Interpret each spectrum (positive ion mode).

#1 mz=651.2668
- 382.2118 Th, 16 = C22H28N3O3+
- 426.2028 Th, 58 = C23H28N3O5+
- 456.2130 Th, 100 = C24H30N3O6+ (loss of C9H9NO4)
- 482.1888 Th, 5
- 621.2558 Th, 10 = C32H37N4O9+ (loss of CH2O)
- 651.2653 Th, 40 = precursor
Interpretation: Ion formula probably C33H39N4O10+. A better scan would help confirm this. Eluted at 4.8 min.

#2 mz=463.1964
- 137.0598 Th, 100 = C8H9O2+
- 151.0754 Th, 14 = C9H11O2+
- 161.0599 Th, 10 = C10H9O2+
- 163.0755 Th, 11 = C10H11O2+
- 175.0755 Th, 15 = C11H11O2+
- 297.1126 Th, 10 = C18H17O4+ (loss of C6H14O5)
- 329.1392 Th, 11 = C19H21O5+ (loss of C5H10O4)
- 335.1279 Th, 16 = C21H19O4+ (loss of C3H12O5)
- 341.1388 Th, 10 = C20H21O5+ (loss of C4H10O4)
- 353.1384 Th, 23 = C21H21O5+ (loss of C3H10O4)
Interpretation: Ion formula probably C24H31O9+. Eluted at 4.6 min.

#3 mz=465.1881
- 134.0602 Th, 13
- 178.0499 Th, 13
- 270.1335 Th, 6
- 285.1237 Th, 6
- 288.1443 Th, 47
- 303.0500 Th, 100 = C15H11O7+ (loss of C10H19Na)
- 429.1656 Th, 5
- 447.1768 Th, 12 = C25H28NaO6+ (loss of H2O)
- 465.1870 Th, 37 = precursor
Interpretation: Ion formula probably C25H30NaO7+. Another ion of the same compound would help confirm this. Eluted at 4.6 min.

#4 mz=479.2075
- 137.0598 Th, 100 = C8H9O2+
- 151.0756 Th, 53 = C9H11O2+
- 189.0913 Th, 22 = C12H13O2+
- 195.1017 Th, 59 = C11H15O3+
- 265.0861 Th, 21 = C17H13O3+
- 285.1124 Th, 18 = C17H17O4+ (loss of C11H14O3)
- 297.1122 Th, 28 = C18H17O4+ (loss of C10H14O3)
- 303.0503 Th, 18 = C15H11O7+ (loss of C13H20)
- 311.1273 Th, 19 = C19H19O4+ (loss of C9H12O3)
- 317.0656 Th, 25 = C16H13O7+ (loss of C12H18)
Interpretation: Ion formula probably C28H31O7+. Eluted at 5.0 min.

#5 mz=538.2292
- 85.0291 Th, 7 = C4H5O2+
- 137.0599 Th, 78 = C8H9O2+
- 163.0755 Th, 12 = C10H11O2+
- 223.0967 Th, 6 = C12H15O4+
- 291.1017 Th, 13 = C19H15O3+
- 305.1176 Th, 7
- 323.1279 Th, 27
- 341.1386 Th, 100 = C20H21O5+ (loss of C6H15NO6)
- 359.1491 Th, 58 = C20H23O6+ (loss of C6H13NO5)
Interpretation: [M+NH4]+ of C26H32O11; a weak lead is Matairesinoside, COc1cc(CC2COC(=O)C2Cc2ccc(OC3OC(CO)C(O)C(O)C3O)c(OC)c2)ccc1O or something close to it. Likely class: Lignan glycosides. Eluted at 5.0 min.
Candidates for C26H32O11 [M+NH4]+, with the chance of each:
  Matairesinoside, COc1cc(CC2COC(=O)C2Cc2ccc(OC3OC(CO)C(O)C(O)C3O)c(OC)c2)ccc1O, p=53%
  Styraxlignolide d, COc1cc(CC2C(=O)OCC2Cc2ccc(OC3OC(CO)C(O)C(O)C3O)c(OC)c2)ccc1O, p=8%
  none of these, p=39%

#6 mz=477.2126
- 71.0499 Th, 13 = C4H7O+
- 85.0291 Th, 21 = C4H5O2+
- 137.0599 Th, 100 = C8H9O2+
- 151.0754 Th, 30 = C9H11O2+
- 175.0755 Th, 29 = C11H11O2+
- 189.0910 Th, 13 = C12H13O2+
- 195.1018 Th, 27 = C11H15O3+
- 287.1281 Th, 13 = C17H19O4+ (loss of C8H14O5)
- 343.1546 Th, 13 = C20H23O5+ (loss of C5H10O4)
- 367.1542 Th, 30 = C22H23O5+ (loss of C3H10O4)
Interpretation: C25H33O9+; most likely C25H32O9 as [M+H]+. No structure assigned. Eluted at 4.9 min.

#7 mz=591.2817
- 258.1743 Th, 6
- 259.1450 Th, 7 = C15H19N2O2+
- 306.7068 Th, 8
- 313.1186 Th, 17 = C17H17N2O4+
- 315.1340 Th, 100 = C17H19N2O4+
- 333.1443 Th, 31 = C17H21N2O5+
- 470.2284 Th, 10 = C25H32N3O6+ (loss of C7H7NO)
- 502.1299 Th, 6
- 528.1765 Th, 7
- 591.2764 Th, 16 = precursor
Interpretation: C32H39N4O7+; most likely C32H38N4O7 as [M+H]+. No structure assigned. Eluted at 5.3 min.

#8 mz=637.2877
- 261.0877 Th, 17 = C13H13N2O4+
- 331.0921 Th, 18 = C16H15N2O6+
- 333.6502 Th, 8
- 333.6905 Th, 9
- 398.1693 Th, 21
- 436.1881 Th, 13 = C24H26N3O5+
- 438.2054 Th, 5
- 468.1779 Th, 17 = C24H26N3O7+ (loss of C9H15NO2)
- 482.1928 Th, 100 = C25H28N3O7+ (loss of C8H13NO2)
- 619.2773 Th, 58 = C33H39N4O8+ (loss of H2O)
Interpretation: Ion formula probably C33H41N4O9+. Likely class: Tetrapyrroles and derivatives. Eluted at 5.8 min.

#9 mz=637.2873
- 164.0708 Th, 37 = C9H10NO2+
- 181.0973 Th, 26 = C9H13N2O2+
- 305.1133 Th, 100 = C15H17N2O5+
- 426.2061 Th, 41 = C28H28NO3+
- 444.2132 Th, 28 = C23H30N3O6+ (loss of C10H11NO3)
- 452.1821 Th, 48 = C24H26N3O6+ (loss of C9H15NO3)
- 468.1757 Th, 40 = C24H26N3O7+ (loss of C9H15NO2)
- 470.1924 Th, 28 = C24H28N3O7+ (loss of C9H13NO2)
- 589.2664 Th, 55 = C32H37N4O7+ (loss of CH4O2)
- 607.2764 Th, 28 = C32H39N4O8+ (loss of CH2O)
Interpretation: Ion formula probably C33H41N4O9+. Another ion of the same compound would help confirm this. Eluted at 5.1 min.

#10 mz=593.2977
- 261.0876 Th, 49 = C13H13N2O4+
- 287.1030 Th, 100 = C15H15N2O4+
- 398.1715 Th, 85 = C21H24N3O5+ (loss of C11H17NO2)
- 408.1926 Th, 8 = C23H26N3O4+ (loss of C9H15NO3)
- 424.1342 Th, 7
- 424.1870 Th, 66 = C23H26N3O5+ (loss of C9H15NO2)
- 438.2014 Th, 11 = C24H28N3O5+ (loss of C8H13NO2)
- 545.2781 Th, 6 = C31H37N4O5+ (loss of CH4O2)
- 575.2880 Th, 12 = C32H39N4O6+ (loss of H2O)
- 593.2955 Th, 4 = precursor
Interpretation: Ion formula probably C32H41N4O7+. Eluted at 5.0 min.

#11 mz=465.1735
- 303.0500 Th, 12 = C14H6F3N4O+ (loss of C8H18O3)
- 333.0605 Th, 44 = C15H8F3N4O2+ (loss of C7H16O2)
- 351.1414 Th, 2
- 465.1733 Th, 100 = precursor
Interpretation: Ion formula probably C22H24F3N4O4+. Eluted at 4.9 min.

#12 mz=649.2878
- 333.7137 Th, 7
- 339.0977 Th, 100 = C18H15N2O5+
- 340.1059 Th, 8
- 341.1126 Th, 16 = C18H17N2O5+
- 357.1081 Th, 7 = C18H17N2O6+
- 371.1237 Th, 25 = C19H19N2O6+
- 372.1318 Th, 39 = C19H20N2O6+•
- 389.1345 Th, 72 = C19H21N2O7+
- 599.2492 Th, 7 = C33H35N4O7+ (loss of CH6O2)
- 631.2784 Th, 19 = C34H39N4O8+ (loss of H2O)
Interpretation: Ion formula probably C34H41N4O9+. Eluted at 5.6 min.

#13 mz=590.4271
- 71.0863 Th, 33 = C5H11+
- 85.1018 Th, 22 = C6H13+
- 89.0603 Th, 92
- 133.0861 Th, 100
- 165.0911 Th, 21 = C10H13O2+
- 177.1126 Th, 36
- 247.2062 Th, 28 = C17H27O+
- 291.2323 Th, 48 = C19H31O2+
- 333.6725 Th, 16
- 573.3984 Th, 19 = C31H57O9+ (loss of NH3)
Interpretation: [M+NH4]+ of C31H56O9; a weak lead is CCCCCCCCCc1ccc(OCCOCCOCCOCCOCCOCCOCCOCCO)cc1 or something close to it. Likely class: Phenol ethers. Eluted at 6.9 min.
Candidates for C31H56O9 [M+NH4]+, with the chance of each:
  CCCCCCCCCc1ccc(OCCOCCOCCOCCOCCOCCOCCOCCO)cc1, p=30%
  CCCCCCC(C)(C)c1ccc(OCCOCCOCCOCCOCCOCCOCCOCCO)cc1, p=20%
  none of these, p=50%

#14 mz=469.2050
- 333.0795 Th, 15 = C11H18NaO10+ (loss of C10H16)
- 335.0952 Th, 14 = C11H20NaO10+ (loss of C10H14)
- 469.2049 Th, 100 = precursor
Interpretation: C21H34NaO10+; most likely C21H34O10 as [M+Na]+. No structure assigned. Eluted at 5.1 min.
Candidates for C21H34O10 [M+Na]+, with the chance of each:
  CC1(C)C2CC=C(COC3OC(COC4OC(CO)C(O)C4O)C(O)C(O)C3O)C1C2, p=10%
  CC1(C)C2CC=C(COC3OC(COC4OCC(O)C(O)C4O)C(O)C(O)C3O)C1C2, p=7%
  none of these, p=83%

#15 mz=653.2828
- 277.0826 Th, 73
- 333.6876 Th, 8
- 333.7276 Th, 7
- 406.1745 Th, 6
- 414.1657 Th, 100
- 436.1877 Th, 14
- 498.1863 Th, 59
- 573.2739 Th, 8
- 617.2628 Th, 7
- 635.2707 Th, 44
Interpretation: Ion formula probably C32H45O14+. A better scan would help confirm this. Much of the strong signal is not assigned to this ion. Eluted at 5.7 min.

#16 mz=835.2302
- 331.0450 Th, 62 = C16H11O8+
- 493.1140 Th, 20 = C26H21O10+
- 511.1242 Th, 100
- 673.1765 Th, 59
Interpretation: Ion formula probably C36H44NaO21+. A better scan would help confirm this. Eluted at 5.0 min.
Candidates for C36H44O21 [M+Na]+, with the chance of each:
  COc1cc(O)c2c(=O)c(OC3OC(COC4OC(C)C(OC(C)=O)C(OC5OC(C)C(O)C(O)C5O)C4O)C(O)C(O)C3O)c(-c3ccc(O)c(O)c3)oc2c1, p=11%
  none of these, p=89%

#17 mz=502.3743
- 71.0863 Th, 36 = C5H11+
- 85.1018 Th, 27 = C6H13+
- 89.0603 Th, 100
- 133.0862 Th, 88
- 165.0912 Th, 41 = C10H13O2+
- 177.1124 Th, 30
- 247.2059 Th, 26 = C17H27O+
- 291.2321 Th, 46
- 359.2070 Th, 58 = C18H31O7+ (loss of C9H21N)
- 485.3479 Th, 40 = C27H49O7+ (loss of NH3)
Interpretation: [M+NH4]+ of C27H48O7; a weak lead is CCCCCCCCCc1ccc(OCCOCCOCCOCCOCCOCCO)cc1 or something close to it. Likely class: Benzene and substituted derivatives. Eluted at 7.4 min.
Candidates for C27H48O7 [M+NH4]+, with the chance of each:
  CCCCCCC(C)(C)c1ccc(OCCOCCOCCOCCOCCOCCO)cc1, p=21%
  CCCCCCCCCc1ccc(OCCOCCOCCOCCOCCOCCO)cc1, p=14%
  none of these, p=65%

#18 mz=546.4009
- 71.0863 Th, 32 = C5H11+
- 89.0603 Th, 100
- 121.0652 Th, 23 = C8H9O+
- 133.0861 Th, 92
- 165.0914 Th, 32 = C10H13O2+
- 177.1126 Th, 35
- 247.2058 Th, 30 = C17H27O+
- 291.2319 Th, 58 = C19H31O2+
- 403.2338 Th, 25 = C20H35O8+ (loss of C9H21N)
- 529.3746 Th, 29 = C29H53O8+ (loss of NH3)
Interpretation: [M+NH4]+ of C29H52O8; a weak lead is CCCCCCCCCc1ccc(OCCOCCOCCOCCOCCOCCOCCO)cc1 or something close to it. Likely class: Benzene and substituted derivatives. Eluted at 7.4 min.
Candidates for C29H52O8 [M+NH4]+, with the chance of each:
  CCCCCCCCCc1ccc(OCCOCCOCCOCCOCCOCCOCCO)cc1, p=22%
  CCCCCCC(C)(C)c1ccc(OCCOCCOCCOCCOCCOCCOCCO)cc1, p=18%
  none of these, p=60%

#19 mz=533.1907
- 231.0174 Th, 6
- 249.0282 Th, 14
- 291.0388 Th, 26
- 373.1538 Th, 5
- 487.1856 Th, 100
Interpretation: Losses from the precursor: CH2O2 to 487.1856. Tentative formulas, best first: C29H29N2O8+, score 0.43. Eluted at 5.2 min.

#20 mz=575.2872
- 395.0737 Th, 4
- 408.1921 Th, 87 = C23H26N3O4+ (loss of C9H13NO2)
- 438.2027 Th, 100 = C24H28N3O5+ (loss of C8H11NO)
- 545.2780 Th, 25 = C31H37N4O5+ (loss of CH2O)
- 575.2878 Th, 71 = precursor
Interpretation: Ion formula probably C32H39N4O6+. Eluted at 5.1 min.

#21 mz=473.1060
- 319.0801 Th, 5
- 455.0951 Th, 100 = C21H20NaO10+ (loss of H2O)
- 473.1071 Th, 38 = precursor
Interpretation: Ion formula probably C21H22NaO11+. Eluted at 5.3 min.

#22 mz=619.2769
- 408.1923 Th, 15 = C23H26N3O4+
- 452.1820 Th, 98 = C24H26N3O6+ (loss of C9H13NO2)
- 482.1928 Th, 100 = C25H28N3O7+ (loss of C8H11NO)
- 589.2662 Th, 24 = C32H37N4O7+ (loss of CH2O)
- 619.2766 Th, 98 = precursor
Interpretation: C33H39N4O8+; most likely C33H38N4O8 as [M+H]+. No structure assigned. Eluted at 5.3 min.

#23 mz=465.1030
- 134.0602 Th, 15
- 178.0500 Th, 14
- 270.1336 Th, 9
- 285.1241 Th, 6
- 288.1442 Th, 54
- 303.0500 Th, 100 = C15H11O7+ (loss of C6H10O5)
- 429.1663 Th, 7
- 447.1766 Th, 13
Interpretation: Ion formula C21H21O12+; adduct and structure open. Likely class: Flavonoids. A better scan would help confirm this. Eluted at 4.6 min.

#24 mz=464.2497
- 73.0292 Th, 34 = C3H5O2+
- 85.0290 Th, 43 = C4H5O2+
- 93.0704 Th, 100 = C7H9+
- 97.0290 Th, 30 = C5H5O2+
- 107.0860 Th, 20 = C8H11+
- 115.0394 Th, 26 = C5H7O3+
- 127.0392 Th, 25 = C6H7O3+
- 133.0498 Th, 36 = C5H9O4+
- 135.1170 Th, 62 = C10H15+
- 145.0497 Th, 37 = C6H9O4+
Interpretation: [M+NH4]+ of C21H34O10; a weak lead is CC1(C)C2C=C(COC3OC(COC4OCC(O)(CO)C4O)C(O)C(O)C3O)CC1C2 or something close to it. Likely class: Prenol lipids. Eluted at 5.0 min.
Candidates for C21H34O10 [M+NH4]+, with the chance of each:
  CC1(C)C2CC=C(COC3OC(COC4OCC(O)(CO)C4O)C(O)C(O)C3O)C1C2, p=7%
  CC1(C)C2CC=C(COC3OC(COC4OC(CO)C(O)C4O)C(O)C(O)C3O)C1C2, p=6%
  CC1(C)C2C=C(COC3OC(COC4OCC(O)(CO)C4O)C(O)C(O)C3O)CC1C2, p=6%
  CC1(C)C2CC=C(COC3OC(COC4OCC(O)C(O)C4O)C(O)C(O)C3O)C1C2, p=5%
  none of these, p=76%

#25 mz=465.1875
- 124.0760 Th, 9 = C7H10NO+
- 134.0602 Th, 30 = C8H8NO+
- 178.0500 Th, 41 = C9H8NO3+
- 270.1337 Th, 16 = C13H20NO5+ (loss of C9H9NO4)
- 285.1235 Th, 12 = C16H17N2O3+ (loss of C6H12O6)
- 288.1443 Th, 100 = C13H22NO6+ (loss of C9H7NO3)
- 303.0500 Th, 15 = C15H11O7+ (loss of C7H18N2O2)
- 429.1659 Th, 11 = C22H25N2O7+ (loss of 2 H2O)
- 447.1764 Th, 19 = C22H27N2O8+ (loss of H2O)
- 465.1870 Th, 45 = precursor
Interpretation: Ion formula probably C22H29N2O9+. A better scan would help confirm this. Eluted at 5.1 min.

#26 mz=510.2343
- 85.0290 Th, 38 = C4H5O2+
- 137.0598 Th, 50 = C8H9O2+
- 153.1276 Th, 35 = C10H17O+
- 163.0754 Th, 100 = C10H11O2+
- 189.0910 Th, 46 = C12H13O2+
- 207.1015 Th, 37 = C12H15O3+
- 317.1385 Th, 90 = C18H21O5+ (loss of C7H15NO5)
- 329.1389 Th, 24 = C19H21O5+ (loss of C6H15NO5)
- 383.1490 Th, 24 = C22H23O6+ (loss of C3H13NO4)
- 409.1653 Th, 27 = C24H25O6+ (loss of CH11NO4)
Interpretation: [M+NH4]+ of C25H32O10; a weak lead is Massonianoside B, COc1cc(C2Oc3c(O)cc(CCCO)cc3C2CO)ccc1OC1OC(C)C(O)C(O)C1O or something close to it. Eluted at 4.6 min.
Candidates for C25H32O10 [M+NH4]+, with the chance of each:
  Massonianoside B, COc1cc(C2Oc3c(O)cc(CCCO)cc3C2CO)ccc1OC1OC(C)C(O)C(O)C1O, p=51%
  COc1cc(C2Oc3cc(CCCO)ccc3OC2COC2OC(C)C(O)C(O)C2O)ccc1O, p=5%
  COc1cc(C2Oc3c(O)cc(CCCO)cc3C2COC2OC(C)C(O)C(O)C2O)ccc1O, p=4%
  none of these, p=40%

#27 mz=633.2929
- 313.1178 Th, 7 = C17H17N2O4+
- 333.7270 Th, 12
- 341.1132 Th, 43 = C18H17N2O5+
- 342.1234 Th, 5 = C21H16N3O2+
- 373.1393 Th, 100 = C19H21N2O6+
- 601.2653 Th, 9 = C33H37N4O7+ (loss of CH4O)
Interpretation: Ion formula probably C34H41N4O8+. Eluted at 5.8 min.

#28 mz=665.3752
- 87.0349 Th, 4
- 109.1016 Th, 26 = C8H13+
- 135.1169 Th, 7 = C10H15+
- 153.1274 Th, 80 = C10H17O+
- 171.1381 Th, 100 = C10H19O2+
- 475.1268 Th, 6
Interpretation: Ion formula probably C32H57O14+. Likely class: Fatty Acyls. Eluted at 4.7 min.

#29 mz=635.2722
- 426.2014 Th, 13 = C23H28N3O5+
- 452.1832 Th, 18 = C24H26N3O6+ (loss of C9H13NO3)
- 456.2135 Th, 15 = C24H30N3O6+ (loss of C9H9NO3)
- 482.1926 Th, 100 = C25H28N3O7+ (loss of C8H11NO2)
- 605.2632 Th, 14 = C32H37N4O8+ (loss of CH2O)
- 635.2706 Th, 57 = precursor
Interpretation: Ion formula probably C33H39N4O9+. Eluted at 5.0 min.

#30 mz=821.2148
- 317.0294 Th, 59 = C15H9O8+
- 479.0978 Th, 20 = C25H19O10+
- 497.1082 Th, 100 = C25H21O11+
- 659.1608 Th, 64 = C31H31O16+ (loss of C6H10O5)
Interpretation: C37H41O21+; most likely C37H40O21 as [M+H]+. No structure assigned. Eluted at 4.8 min.

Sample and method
Species: Juniperus communis
Instrument: Orbitrap Fusion
Setting: botanical garden, adult live plants
Material: stem
Data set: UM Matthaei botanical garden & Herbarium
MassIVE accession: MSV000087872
